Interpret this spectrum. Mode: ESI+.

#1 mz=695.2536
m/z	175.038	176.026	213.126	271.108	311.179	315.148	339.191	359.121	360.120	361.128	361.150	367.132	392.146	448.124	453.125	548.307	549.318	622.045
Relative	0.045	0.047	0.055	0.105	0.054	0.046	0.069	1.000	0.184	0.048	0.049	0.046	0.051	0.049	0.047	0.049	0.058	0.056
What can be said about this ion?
Best ion formula, uncertain: C33H43O16+. RT = 2.6 min.
Peaks: m/z 311.179 C24H23+ | m/z 359.121 C12H23O12+ | m/z 360.120 C19H20O7+• | m/z 361.150 C16H25O9+ | m/z 453.125 C17H25O14+

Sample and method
Source: Trachymyrmex septentrionalis fungus garden with Trichoderma
Mass spectrometer: impact
Preparation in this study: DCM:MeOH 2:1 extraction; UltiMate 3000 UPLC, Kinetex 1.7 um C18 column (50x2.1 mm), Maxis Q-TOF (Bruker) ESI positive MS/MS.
Treatment: Trichoderma sp. JKS1921
Material: fungus garden
Extract: dichloromethane-methanol 2:1
Data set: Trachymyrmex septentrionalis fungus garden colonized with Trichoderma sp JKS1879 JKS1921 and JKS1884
Tags: Fungus garden, Trichoderma
